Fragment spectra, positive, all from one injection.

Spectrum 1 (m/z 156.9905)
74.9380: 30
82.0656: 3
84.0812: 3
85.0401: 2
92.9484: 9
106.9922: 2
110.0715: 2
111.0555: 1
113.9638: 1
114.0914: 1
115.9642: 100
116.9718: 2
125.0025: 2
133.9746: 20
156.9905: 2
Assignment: Reads as inorganic or metal-containing ion. tR 6.7 min.

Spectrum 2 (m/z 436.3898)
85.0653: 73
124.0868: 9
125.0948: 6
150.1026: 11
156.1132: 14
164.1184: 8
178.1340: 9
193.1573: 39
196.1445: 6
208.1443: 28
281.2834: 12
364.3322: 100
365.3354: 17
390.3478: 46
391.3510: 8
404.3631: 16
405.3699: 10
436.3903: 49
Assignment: Fragments with one fitting formula: 164.1184 C9H14N3+, 156.1132 C7H14N3O+, 150.1026 C8H12N3+, 124.0868 C6H10N3+, 85.0653 C5H9O+. tR 6.8 min.

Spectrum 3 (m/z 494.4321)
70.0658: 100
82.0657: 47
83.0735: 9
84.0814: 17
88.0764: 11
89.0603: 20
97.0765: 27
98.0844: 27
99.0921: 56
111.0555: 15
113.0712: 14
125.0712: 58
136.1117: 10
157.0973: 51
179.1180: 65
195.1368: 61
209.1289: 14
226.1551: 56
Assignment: Fragments with one fitting formula: 157.0973 C7H13N2O2+, 136.1117 C9H14N+, 125.0712 C6H9N2O+, 113.0712 C5H9N2O+, 111.0555 C5H7N2O+, 99.0921 C5H11N2+, 97.0765 C5H9N2+, 89.0603 C4H9O2+, 88.0764 C4H10NO+, 84.0814 C5H10N+, 82.0657 C5H8N+, 70.0658 C4H8N+. Possible markers: 89.0603 (polyethylene glycol unit), 84.0814 (lysine or pipecolate immonium), 70.0658 (proline immonium). tR 6.8 min.

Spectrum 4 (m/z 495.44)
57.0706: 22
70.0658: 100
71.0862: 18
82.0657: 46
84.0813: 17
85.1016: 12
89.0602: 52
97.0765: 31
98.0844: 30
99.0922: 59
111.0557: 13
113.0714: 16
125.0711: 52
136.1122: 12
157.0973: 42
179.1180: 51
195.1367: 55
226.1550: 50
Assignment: Fragments with one fitting formula: 157.0973 C7H13N2O2+, 136.1122 C9H14N+, 125.0711 C6H9N2O+, 113.0714 C5H9N2O+, 111.0557 C5H7N2O+, 99.0922 C5H11N2+, 97.0765 C5H9N2+, 89.0602 C4H9O2+, 85.1016 C6H13+, 84.0813 C5H10N+, 82.0657 C5H8N+, 71.0862 C5H11+, 70.0658 C4H8N+, 57.0706 C4H9+. Possible markers: 89.0602 (polyethylene glycol unit), 84.0813 (lysine or pipecolate immonium), 70.0658 (proline immonium). tR 6.8 min.

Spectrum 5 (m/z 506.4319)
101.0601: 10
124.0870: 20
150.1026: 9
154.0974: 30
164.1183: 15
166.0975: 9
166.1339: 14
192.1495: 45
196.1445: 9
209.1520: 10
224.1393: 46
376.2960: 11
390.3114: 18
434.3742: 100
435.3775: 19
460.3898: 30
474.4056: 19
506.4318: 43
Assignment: Fragments with one fitting formula: 166.1339 C9H16N3+, 166.0975 C8H12N3O+, 164.1183 C9H14N3+, 154.0974 C7H12N3O+, 150.1026 C8H12N3+, 124.0870 C6H10N3+, 101.0601 C5H9O2+. tR 6.8 min.

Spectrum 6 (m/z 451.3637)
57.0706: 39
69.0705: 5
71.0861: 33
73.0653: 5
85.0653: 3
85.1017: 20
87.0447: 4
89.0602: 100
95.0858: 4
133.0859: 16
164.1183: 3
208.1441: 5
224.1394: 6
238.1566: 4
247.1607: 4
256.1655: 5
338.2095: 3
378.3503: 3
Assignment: Fragments with one fitting formula: 89.0602 C4H9O2+, 85.1017 C6H13+, 73.0653 C4H9O+, 71.0861 C5H11+, 69.0705 C5H9+, 57.0706 C4H9+. Possible markers: 89.0602 (polyethylene glycol unit). tR 6.8 min.

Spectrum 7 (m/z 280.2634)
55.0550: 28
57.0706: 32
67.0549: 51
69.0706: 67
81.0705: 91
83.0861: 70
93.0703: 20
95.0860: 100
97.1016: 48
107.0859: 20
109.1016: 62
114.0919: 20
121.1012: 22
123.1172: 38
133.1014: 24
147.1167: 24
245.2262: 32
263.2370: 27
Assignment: Fragments with one fitting formula: 123.1172 C9H15+, 121.1012 C9H13+, 114.0919 C6H12NO+, 109.1016 C8H13+, 107.0859 C8H11+, 97.1016 C7H13+, 95.0860 C7H11+, 93.0703 C7H9+, 83.0861 C6H11+, 81.0705 C6H9+, 69.0706 C5H9+, 67.0549 C5H7+, 57.0706 C4H9+, 55.0550 C4H7+. tR 6.8 min.

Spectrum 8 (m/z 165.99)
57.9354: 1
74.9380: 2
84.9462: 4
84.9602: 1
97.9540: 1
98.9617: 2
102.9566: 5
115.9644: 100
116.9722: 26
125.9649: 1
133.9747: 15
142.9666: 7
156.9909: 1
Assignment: Reads as inorganic or metal-containing ion. tR 6.8 min.

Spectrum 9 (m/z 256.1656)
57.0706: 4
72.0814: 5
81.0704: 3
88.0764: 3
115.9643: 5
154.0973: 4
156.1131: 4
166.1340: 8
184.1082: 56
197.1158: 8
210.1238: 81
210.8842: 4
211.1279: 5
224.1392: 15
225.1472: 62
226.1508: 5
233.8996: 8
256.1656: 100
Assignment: Fragments with one fitting formula: 166.1340 C9H16N3+, 156.1131 C7H14N3O+, 154.0973 C7H12N3O+, 72.0814 C4H10N+. tR 6.8 min.

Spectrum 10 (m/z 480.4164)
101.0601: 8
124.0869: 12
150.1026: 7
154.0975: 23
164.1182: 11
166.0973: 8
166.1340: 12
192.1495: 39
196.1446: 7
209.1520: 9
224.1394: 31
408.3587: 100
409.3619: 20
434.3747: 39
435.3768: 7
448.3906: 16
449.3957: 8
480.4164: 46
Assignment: Fragments with one fitting formula: 166.1340 C9H16N3+, 166.0973 C8H12N3O+, 164.1182 C9H14N3+, 154.0975 C7H12N3O+, 150.1026 C8H12N3+, 124.0869 C6H10N3+, 101.0601 C5H9O2+. tR 6.8 min.

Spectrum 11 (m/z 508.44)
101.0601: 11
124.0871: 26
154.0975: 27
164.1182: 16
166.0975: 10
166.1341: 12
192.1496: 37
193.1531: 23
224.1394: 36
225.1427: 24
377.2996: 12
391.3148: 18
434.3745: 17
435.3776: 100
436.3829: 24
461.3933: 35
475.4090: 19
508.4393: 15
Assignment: Fragments with one fitting formula: 166.1341 C9H16N3+, 166.0975 C8H12N3O+, 164.1182 C9H14N3+, 154.0975 C7H12N3O+, 124.0871 C6H10N3+, 101.0601 C5H9O2+. tR 6.8 min.

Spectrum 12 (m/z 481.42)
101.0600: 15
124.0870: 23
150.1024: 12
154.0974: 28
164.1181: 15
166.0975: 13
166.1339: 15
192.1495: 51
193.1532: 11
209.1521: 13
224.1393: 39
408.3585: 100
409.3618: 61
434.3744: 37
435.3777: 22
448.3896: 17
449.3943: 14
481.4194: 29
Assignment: Fragments with one fitting formula: 166.1339 C9H16N3+, 166.0975 C8H12N3O+, 164.1181 C9H14N3+, 154.0974 C7H12N3O+, 150.1024 C8H12N3+, 124.0870 C6H10N3+, 101.0600 C5H9O2+. tR 6.8 min.

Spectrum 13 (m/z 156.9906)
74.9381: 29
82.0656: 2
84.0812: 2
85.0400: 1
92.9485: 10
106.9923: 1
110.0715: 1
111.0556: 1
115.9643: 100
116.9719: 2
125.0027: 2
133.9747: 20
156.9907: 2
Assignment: Reads as inorganic or metal-containing ion. tR 6.8 min.

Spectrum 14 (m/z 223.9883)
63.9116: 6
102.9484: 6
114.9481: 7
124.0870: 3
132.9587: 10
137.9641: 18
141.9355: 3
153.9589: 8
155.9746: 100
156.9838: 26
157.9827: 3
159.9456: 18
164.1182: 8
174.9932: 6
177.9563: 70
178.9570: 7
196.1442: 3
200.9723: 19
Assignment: Reads as inorganic or metal-containing ion. tR 6.8 min.

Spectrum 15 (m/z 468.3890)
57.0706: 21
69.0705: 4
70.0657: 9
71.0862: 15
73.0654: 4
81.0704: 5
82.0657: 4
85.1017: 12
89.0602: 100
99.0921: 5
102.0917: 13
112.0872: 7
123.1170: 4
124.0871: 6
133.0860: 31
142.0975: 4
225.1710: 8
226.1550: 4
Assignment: Fragments with one fitting formula: 133.0860 C6H13O3+, 124.0871 C6H10N3+, 112.0872 C5H10N3+, 102.0917 C5H12NO+, 89.0602 C4H9O2+, 85.1017 C6H13+, 71.0862 C5H11+, 70.0657 C4H8N+, 57.0706 C4H9+. Possible markers: 133.0860 (polyethylene glycol unit), 89.0602 (polyethylene glycol unit). tR 6.8 min.

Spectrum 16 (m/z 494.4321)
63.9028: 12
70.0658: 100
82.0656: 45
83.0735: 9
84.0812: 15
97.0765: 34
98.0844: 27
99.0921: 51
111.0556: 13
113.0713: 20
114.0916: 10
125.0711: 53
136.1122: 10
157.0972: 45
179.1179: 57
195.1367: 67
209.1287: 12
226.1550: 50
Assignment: Fragments with one fitting formula: 136.1122 C9H14N+, 125.0711 C6H9N2O+, 114.0916 C6H12NO+, 113.0713 C5H9N2O+, 111.0556 C5H7N2O+, 99.0921 C5H11N2+, 97.0765 C5H9N2+, 84.0812 C5H10N+, 82.0656 C5H8N+, 70.0658 C4H8N+. Possible markers: 70.0658 (proline immonium). tR 6.8 min.

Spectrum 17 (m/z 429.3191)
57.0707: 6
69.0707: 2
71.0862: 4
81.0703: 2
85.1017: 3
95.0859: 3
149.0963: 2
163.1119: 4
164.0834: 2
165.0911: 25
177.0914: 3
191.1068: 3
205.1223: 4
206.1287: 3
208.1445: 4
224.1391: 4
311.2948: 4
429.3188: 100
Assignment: Fragments with one fitting formula: 163.1119 C11H15O+, 149.0963 C10H13O+, 95.0859 C7H11+, 85.1017 C6H13+, 81.0703 C6H9+, 71.0862 C5H11+, 69.0707 C5H9+, 57.0707 C4H9+. tR 6.8 min.

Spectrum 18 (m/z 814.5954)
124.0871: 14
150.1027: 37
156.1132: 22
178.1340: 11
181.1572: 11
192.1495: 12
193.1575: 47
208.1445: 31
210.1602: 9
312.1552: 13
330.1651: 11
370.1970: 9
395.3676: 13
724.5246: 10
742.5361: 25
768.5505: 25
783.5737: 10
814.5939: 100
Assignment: Fragments with one fitting formula: 156.1132 C7H14N3O+, 150.1027 C8H12N3+, 124.0871 C6H10N3+. tR 6.8 min.

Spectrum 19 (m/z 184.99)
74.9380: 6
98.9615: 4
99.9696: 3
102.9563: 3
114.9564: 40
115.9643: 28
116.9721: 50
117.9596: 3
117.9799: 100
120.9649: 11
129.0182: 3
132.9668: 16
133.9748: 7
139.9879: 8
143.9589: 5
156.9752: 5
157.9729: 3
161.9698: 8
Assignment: Reads as inorganic or metal-containing ion. tR 6.8 min.

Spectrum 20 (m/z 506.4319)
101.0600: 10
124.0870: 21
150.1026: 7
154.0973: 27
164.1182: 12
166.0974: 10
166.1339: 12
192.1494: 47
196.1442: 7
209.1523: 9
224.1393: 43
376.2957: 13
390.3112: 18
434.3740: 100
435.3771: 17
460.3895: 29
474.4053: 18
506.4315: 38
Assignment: Fragments with one fitting formula: 166.1339 C9H16N3+, 166.0974 C8H12N3O+, 164.1182 C9H14N3+, 154.0973 C7H12N3O+, 150.1026 C8H12N3+, 124.0870 C6H10N3+, 101.0600 C5H9O2+. tR 6.8 min.

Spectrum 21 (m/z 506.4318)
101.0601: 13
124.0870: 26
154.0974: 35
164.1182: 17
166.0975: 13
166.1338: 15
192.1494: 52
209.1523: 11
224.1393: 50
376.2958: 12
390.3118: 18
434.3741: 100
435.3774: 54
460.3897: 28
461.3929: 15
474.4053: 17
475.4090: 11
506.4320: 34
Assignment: Fragments with one fitting formula: 166.1338 C9H16N3+, 166.0975 C8H12N3O+, 164.1182 C9H14N3+, 154.0974 C7H12N3O+, 124.0870 C6H10N3+, 101.0601 C5H9O2+. tR 6.9 min.

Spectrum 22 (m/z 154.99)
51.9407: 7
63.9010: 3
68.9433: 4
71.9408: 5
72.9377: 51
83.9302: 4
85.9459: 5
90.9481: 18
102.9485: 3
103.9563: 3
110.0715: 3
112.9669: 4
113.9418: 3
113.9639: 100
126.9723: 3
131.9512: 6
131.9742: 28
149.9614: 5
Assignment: Reads as inorganic or metal-containing ion. tR 6.9 min.

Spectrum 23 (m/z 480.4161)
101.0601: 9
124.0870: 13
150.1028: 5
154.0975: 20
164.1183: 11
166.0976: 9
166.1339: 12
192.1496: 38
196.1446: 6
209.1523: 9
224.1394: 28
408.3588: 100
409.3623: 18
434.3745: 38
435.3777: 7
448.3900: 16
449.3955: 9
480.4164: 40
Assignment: Fragments with one fitting formula: 166.1339 C9H16N3+, 166.0976 C8H12N3O+, 164.1183 C9H14N3+, 154.0975 C7H12N3O+, 150.1028 C8H12N3+, 124.0870 C6H10N3+, 101.0601 C5H9O2+. tR 6.9 min.

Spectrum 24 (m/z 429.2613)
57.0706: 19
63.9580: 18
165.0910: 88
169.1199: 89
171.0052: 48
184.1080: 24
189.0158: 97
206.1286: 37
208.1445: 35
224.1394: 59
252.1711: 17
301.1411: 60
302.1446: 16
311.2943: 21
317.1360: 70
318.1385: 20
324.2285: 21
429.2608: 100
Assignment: Fragments with one fitting formula: 57.0706 C4H9+. tR 6.9 min.

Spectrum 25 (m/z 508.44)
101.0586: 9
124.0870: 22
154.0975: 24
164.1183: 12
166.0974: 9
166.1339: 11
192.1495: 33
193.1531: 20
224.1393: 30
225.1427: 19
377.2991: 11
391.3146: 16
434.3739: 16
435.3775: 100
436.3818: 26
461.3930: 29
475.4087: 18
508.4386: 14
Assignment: Fragments with one fitting formula: 166.1339 C9H16N3+, 166.0974 C8H12N3O+, 164.1183 C9H14N3+, 154.0975 C7H12N3O+, 124.0870 C6H10N3+. tR 6.9 min.

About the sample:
Source: Euphorbiaceae
Instrument: Q-Exactive Plus
Study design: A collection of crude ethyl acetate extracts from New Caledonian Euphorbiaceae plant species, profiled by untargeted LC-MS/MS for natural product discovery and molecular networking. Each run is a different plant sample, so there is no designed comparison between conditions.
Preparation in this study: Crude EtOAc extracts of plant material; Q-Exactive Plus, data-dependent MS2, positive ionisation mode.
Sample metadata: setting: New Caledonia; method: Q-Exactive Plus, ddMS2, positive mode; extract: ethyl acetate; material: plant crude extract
Title: New Caledonian Euphorbiaceae part1
Accession: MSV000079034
